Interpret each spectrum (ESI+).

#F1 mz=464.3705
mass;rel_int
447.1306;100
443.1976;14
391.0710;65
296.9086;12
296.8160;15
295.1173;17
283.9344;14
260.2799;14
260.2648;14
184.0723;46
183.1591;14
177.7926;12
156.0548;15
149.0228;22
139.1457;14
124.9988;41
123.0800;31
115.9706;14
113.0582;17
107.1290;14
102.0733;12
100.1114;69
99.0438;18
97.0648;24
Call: Fragments with one fitting formula: 156.0548 C9H6N3+, 123.0800 C8H11O+, 100.1114 C6H14N+, 99.0438 C5H7O2+, 97.0648 C6H9O+. tR 31.3 min.

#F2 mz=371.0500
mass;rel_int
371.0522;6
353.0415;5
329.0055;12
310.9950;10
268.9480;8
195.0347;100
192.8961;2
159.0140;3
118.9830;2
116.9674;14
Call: Reads as metal adduct ion. This scan alone may not settle the call. (p = 0.68). tR 31.4 min.

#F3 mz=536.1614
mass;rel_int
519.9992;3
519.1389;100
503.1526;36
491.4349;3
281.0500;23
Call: Reads as siloxane background ion. This scan alone may not settle the call. (p = 0.93). tR 31.4 min.

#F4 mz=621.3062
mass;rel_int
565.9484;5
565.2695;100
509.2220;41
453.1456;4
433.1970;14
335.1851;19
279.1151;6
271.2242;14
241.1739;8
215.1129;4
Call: Composition C33H51O7P2+; not identified further. This scan alone may not settle the call. tR 31.5 min.

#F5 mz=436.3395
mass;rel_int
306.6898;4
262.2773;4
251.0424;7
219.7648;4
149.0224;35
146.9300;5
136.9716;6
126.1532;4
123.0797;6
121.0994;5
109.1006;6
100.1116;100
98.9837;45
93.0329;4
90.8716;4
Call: Fragments with one fitting formula: 123.0797 C8H11O+, 109.1006 C8H13+, 100.1116 C6H14N+. tR 31.5 min.

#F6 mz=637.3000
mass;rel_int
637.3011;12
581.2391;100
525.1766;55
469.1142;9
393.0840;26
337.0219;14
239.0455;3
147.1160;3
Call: Ranked ion formulas (unconfirmed): C27H50NaO15+, score 0.36. Mass differences fit C4H8 to 581.2391. tR 32.0 min.

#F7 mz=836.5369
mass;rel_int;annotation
749.4929;9;
748.4883;22;C42H71NO8P+ loss of C4H8O2
653.6023;6;
652.5937;10;
651.5300;100;
650.5122;5;C42H68NO4+
629.5441;12;
385.2731;5;C25H37O3+
354.2988;4;
341.3028;24;C21H41O3+
267.2664;5;C18H35O+
207.9966;75;
201.1628;4;
184.0719;25;C5H15NO4P+
171.1155;3;
159.1158;4;C12H15+
155.0095;4;C3H8O5P+
147.1154;4;C11H15+
145.1002;9;C11H13+
143.0844;4;
133.1001;7;C10H13+
131.0844;11;C10H11+
129.0691;4;C10H9+
123.1162;6;C9H15+
121.1005;5;C9H13+
120.9655;17;
119.0848;11;C9H11+
117.0694;8;C9H9+
111.1165;4;
109.1006;11;C8H13+
107.0851;7;C8H11+
105.0693;8;C8H9+
97.1005;5;C7H13+
95.0850;16;C7H11+
93.0695;9;C7H9+
91.0538;11;C7H7+
Call: A weak lead: PS 40:6, C46H78NO10P, [M+H]+. (p = 0.68). tR 32.1 min.

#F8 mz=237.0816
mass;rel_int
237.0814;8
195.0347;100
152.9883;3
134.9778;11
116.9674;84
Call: Likely calcium adduct ion: CaC8H21O3S+. (p = 0.93). tR 32.2 min.

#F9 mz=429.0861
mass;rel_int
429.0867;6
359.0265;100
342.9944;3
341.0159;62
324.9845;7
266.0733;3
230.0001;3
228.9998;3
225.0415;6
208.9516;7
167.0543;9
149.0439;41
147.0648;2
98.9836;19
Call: Reads as siloxane background ion. (p = 0.95). tR 32.3 min.

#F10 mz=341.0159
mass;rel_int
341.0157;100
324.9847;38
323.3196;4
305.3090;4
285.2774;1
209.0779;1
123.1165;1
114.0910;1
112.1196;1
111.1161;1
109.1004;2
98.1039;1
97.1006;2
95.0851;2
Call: Ranked ion formulas (unconfirmed): C10H15O9P2+, score 0.23. Fragments with one fitting formula: 95.0851 C7H11+. tR 32.3 min.

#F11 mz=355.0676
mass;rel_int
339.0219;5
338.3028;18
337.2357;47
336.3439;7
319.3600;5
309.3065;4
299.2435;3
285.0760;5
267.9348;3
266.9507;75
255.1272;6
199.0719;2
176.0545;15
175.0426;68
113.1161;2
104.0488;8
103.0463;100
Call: Reads as siloxane background ion. This scan alone may not settle the call. (p = 0.93). tR 32.6 min.

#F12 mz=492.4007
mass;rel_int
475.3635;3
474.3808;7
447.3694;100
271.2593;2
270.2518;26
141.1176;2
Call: Ranked ion formulas (unconfirmed): C30H54NO4+, score 0.35. tR 32.7 min.

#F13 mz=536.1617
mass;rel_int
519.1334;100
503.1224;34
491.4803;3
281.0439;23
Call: Reads as siloxane background ion. This scan alone may not settle the call. (p = 0.93). tR 32.9 min.

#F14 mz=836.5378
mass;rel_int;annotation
749.4943;14;
748.4886;28;C42H71NO8P+ loss of C4H8O2
653.6001;6;
652.5975;12;C44H78NO2+
651.5302;100;
650.5152;7;
629.5450;12;C41H73O4+
398.2675;4;C25H36NO3+
385.2722;7;C25H37O3+
354.2977;5;C21H40NO3+
341.3023;25;C21H41O3+
267.2664;5;C18H35O+
207.9966;76;
201.1614;4;
184.0720;26;C5H15NO4P+
171.1158;5;C13H15+
159.1156;7;C12H15+
157.1001;5;C12H13+
155.0098;4;C3H8O5P+
147.1163;4;C11H15+
145.1003;7;C11H13+
133.1005;9;C10H13+
131.0849;12;C10H11+
123.1160;5;C9H15+
121.1006;6;C9H13+
120.9654;16;
119.0848;11;C9H11+
117.0692;9;C9H9+
111.1158;4;C8H15+
109.1007;13;C8H13+
107.0852;6;C8H11+
105.0695;8;C8H9+
97.1008;6;C7H13+
95.0851;18;C7H11+
93.0693;8;C7H9+
91.0539;12;C7H7+
Call: A weak lead: PS 40:6, C46H78NO10P, [M+H]+. (p = 0.68). tR 33.1 min.

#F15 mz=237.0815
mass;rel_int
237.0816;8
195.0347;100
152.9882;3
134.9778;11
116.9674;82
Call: Likely calcium adduct ion: CaC8H21O3S+. (p = 0.93). tR 33.2 min.

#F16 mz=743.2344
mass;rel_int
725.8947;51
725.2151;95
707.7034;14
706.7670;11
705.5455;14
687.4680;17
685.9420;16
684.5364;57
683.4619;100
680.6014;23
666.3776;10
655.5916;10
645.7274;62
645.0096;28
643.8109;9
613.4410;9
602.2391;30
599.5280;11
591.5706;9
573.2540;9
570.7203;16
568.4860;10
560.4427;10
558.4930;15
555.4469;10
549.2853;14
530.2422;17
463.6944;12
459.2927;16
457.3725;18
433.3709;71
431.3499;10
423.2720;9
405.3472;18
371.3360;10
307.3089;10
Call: Tentative composition C33H43O19+. This scan alone may not settle the call. Some main peaks are unassigned, so the spectrum may be mixed. tR 33.3 min.

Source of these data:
Species: Mus musculus
Mass spectrometer: LTQ Orbitrap Velos
Preparation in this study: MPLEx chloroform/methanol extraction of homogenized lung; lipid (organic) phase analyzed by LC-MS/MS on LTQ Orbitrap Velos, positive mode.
This injection: method: lipidomics LC-MS/MS positive mode, LTQ Orbitrap Velos; time: 2 days; treatment: mock infection (PBS); material: lung
Title: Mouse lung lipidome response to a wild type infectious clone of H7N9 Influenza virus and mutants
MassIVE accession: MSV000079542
